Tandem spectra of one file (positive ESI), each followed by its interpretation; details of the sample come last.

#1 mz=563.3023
412.2855 999
86.0967 756 C5H12N+
337.2533 495
430.2965 428
70.0655 388 C4H8N+
120.0813 380 C8H10N+
72.0812 353 C4H10N+
319.2427 255
413.2850 241 C22H41N2O3S+
338.2567 220
448.3072 209
84.0811 204 C5H10N+
180.1024 199 C10H14NO2+
209.1333 180
227.1435 178 C16H19O+
95.0856 173 C7H11+
76.0397 166 C2H6NO2+
184.0740 165 C9H12O4+•
159.1170 157 C12H15+
158.0814 142 C7H12NO3+
81.0702 142 C6H9+
107.0859 139 C8H11+
What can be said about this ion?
Best ion formula, uncertain: C26H47N2O9S+. This scan alone may not settle the call. Retention time: 3.4 min.
Structure candidates for C26H43NO9S [M+NH4]+, most likely first: CC(CCC(=O)NCC(=O)O)C1CCC2C3C(O)CC4CC(OS(=O)(=O)O)CCC4(C)C3CC(O)C12C: 17%; CC(CCC(=O)NCC(=O)O)C1CCC2C3C(OS(=O)(=O)O)CC4CC(O)CCC4(C)C3CC(O)C12C: 5%; none of these: 78%

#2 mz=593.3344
344.1734 999 C19H24N2O4+•
343.1660 415 C19H23N2O4+
345.1773 233
593.3344 143 C33H45N4O6+ precursor
468.2500 100 C26H34N3O5+
469.2563 75
285.1602 73 C17H21N2O2+
126.0225 49
470.2636 33
86.0967 33
271.1445 31
180.1025 28
164.0710 24
126.0919 22
480.2783 21
Best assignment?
[M+H]+ of C33H44N4O6; best candidate, uncertain: Urobilinogen, CCC1=C(C)C(Cc2[nH]c(Cc3[nH]c(CC4NC(=O)C(C)=C4CC)c(C)c3CCC(=O)O)c(CCC(=O)O)c2C)NC1=O. Likely class: Tetrapyrroles and derivatives. Retention time: 3.4 min.
Structure candidates for C33H44N4O6 [M+H]+, most likely first: Urobilinogen, CCC1=C(C)C(Cc2[nH]c(Cc3[nH]c(CC4NC(=O)C(C)=C4CC)c(C)c3CCC(=O)O)c(CCC(=O)O)c2C)NC1=O: 53%; CCC=C(C)C(CC1=NC(=Cc2[nH]c(CC3NC(=O)C(C)=C3CC)c(C)c2CCC(=O)O)C(CCC(=O)O)=C1C)NC=O: 8%; CCC1=C(C)C(Cc2[nH]c(Cc3[nH]c(CC4NC(=O)C(CC)=C4C)c(C)c3CCC(=O)O)c(CCC(=O)O)c2C)NC1=O: 4%; none of these: 35%

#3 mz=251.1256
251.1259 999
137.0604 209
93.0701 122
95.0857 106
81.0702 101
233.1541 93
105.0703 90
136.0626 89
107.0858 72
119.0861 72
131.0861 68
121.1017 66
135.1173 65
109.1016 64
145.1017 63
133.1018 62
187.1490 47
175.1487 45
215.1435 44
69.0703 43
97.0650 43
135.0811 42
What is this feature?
Low-mass fragments fit 136.0626 C5H6N5+, 135.1173 C10H15+, 121.1017 C9H13+, 109.1016 C8H13+, 107.0858 C8H11+, 97.0650 C6H9O+, 95.0857 C7H11+, 93.0701 C7H9+, 81.0702 C6H9+, 69.0703 C5H9+. Often a marker: 136.0626 (protonated adenine); isomers are possible. Candidate ion formulas, none certain: C10H15N6O2+ (score 0.22, explains 78%). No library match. Retention time: 3.5 min.

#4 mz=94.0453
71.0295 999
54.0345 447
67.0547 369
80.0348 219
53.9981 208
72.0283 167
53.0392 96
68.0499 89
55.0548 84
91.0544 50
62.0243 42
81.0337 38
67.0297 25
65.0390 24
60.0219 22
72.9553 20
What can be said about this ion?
No formula scored well. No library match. Retention time: 3.5 min.

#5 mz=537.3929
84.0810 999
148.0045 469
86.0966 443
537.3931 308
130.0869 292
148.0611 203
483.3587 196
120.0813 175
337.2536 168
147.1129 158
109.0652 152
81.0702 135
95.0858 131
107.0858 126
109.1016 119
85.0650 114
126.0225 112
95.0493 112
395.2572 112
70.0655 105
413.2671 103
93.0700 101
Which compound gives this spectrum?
Low-mass fragments fit 148.0611 C5H10NO4+, 147.1129 C6H15N2O2+, 130.0869 C6H12NO2+, 120.0813 C8H10N+, 109.1016 C8H13+, 109.0652 C7H9O+, 107.0858 C8H11+, 95.0858 C7H11+, 95.0493 C6H7O+, 93.0700 C7H9+, 86.0966 C5H12N+, 85.0650 C5H9O+, 84.0810 C5H10N+, 81.0702 C6H9+, 70.0655 C4H8N+. Often a marker: 120.0813 (phenylalanine immonium), 86.0966 (leucine or isoleucine immonium), 84.0810 (lysine or pipecolate immonium); isomers are possible. No formula scored well. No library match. Retention time: 3.5 min.

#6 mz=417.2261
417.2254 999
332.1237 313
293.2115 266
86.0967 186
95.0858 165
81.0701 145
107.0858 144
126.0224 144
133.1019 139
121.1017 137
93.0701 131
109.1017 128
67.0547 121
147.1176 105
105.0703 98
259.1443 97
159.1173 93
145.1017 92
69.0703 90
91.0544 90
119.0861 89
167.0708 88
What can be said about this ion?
Low-mass fragments fit 159.1173 C12H15+, 147.1176 C11H15+, 145.1017 C11H13+, 133.1019 C10H13+, 121.1017 C9H13+, 119.0861 C9H11+, 109.1017 C8H13+, 107.0858 C8H11+, 105.0703 C8H9+, 95.0858 C7H11+, 93.0701 C7H9+, 91.0544 C7H7+, 86.0967 C5H12N+, 81.0701 C6H9+, 69.0703 C5H9+, 67.0547 C5H7+. Often a marker: 91.0544 (benzyl or tropylium), 86.0967 (leucine or isoleucine immonium); isomers are possible. No formula scored well. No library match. Retention time: 3.5 min.

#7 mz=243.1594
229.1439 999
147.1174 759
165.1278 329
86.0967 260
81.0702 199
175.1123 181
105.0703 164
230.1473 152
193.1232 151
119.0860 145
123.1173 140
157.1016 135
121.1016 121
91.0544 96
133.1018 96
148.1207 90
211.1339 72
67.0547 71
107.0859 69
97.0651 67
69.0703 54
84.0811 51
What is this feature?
Low-mass fragments fit 165.1278 C11H17O+, 123.1173 C9H15+, 121.1016 C9H13+, 107.0859 C8H11+, 97.0651 C6H9O+, 86.0967 C5H12N+, 84.0811 C5H10N+, 81.0702 C6H9+, 69.0703 C5H9+, 67.0547 C5H7+. Often a marker: 86.0967 (leucine or isoleucine immonium); isomers are possible. No formula scored well. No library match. Retention time: 3.5 min.

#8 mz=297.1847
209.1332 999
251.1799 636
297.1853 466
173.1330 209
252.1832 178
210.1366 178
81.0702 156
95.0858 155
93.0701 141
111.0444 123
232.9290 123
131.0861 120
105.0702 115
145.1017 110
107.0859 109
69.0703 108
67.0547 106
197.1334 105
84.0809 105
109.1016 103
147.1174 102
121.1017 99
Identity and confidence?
Losses from the precursor: CH2O2 to 251.1799. Low-mass fragments fit 173.1330 C13H17+, 147.1174 C11H15+, 145.1017 C11H13+, 131.0861 C10H11+, 121.1017 C9H13+, 111.0444 C6H7O2+, 109.1016 C8H13+, 107.0859 C8H11+, 105.0702 C8H9+, 95.0858 C7H11+, 93.0701 C7H9+, 84.0809 C5H10N+, 81.0702 C6H9+, 69.0703 C5H9+, 67.0547 C5H7+. No formula scored well. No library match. Retention time: 3.5 min.

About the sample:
Source: Mus musculus
Acquired on: Q-Exactive
Preparation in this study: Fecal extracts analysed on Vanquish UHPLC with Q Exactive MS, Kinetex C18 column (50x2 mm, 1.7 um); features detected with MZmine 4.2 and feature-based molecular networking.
Genotype: Apoe knockout
Material: feces
Project: ApoEKO IHC mousegut
MassIVE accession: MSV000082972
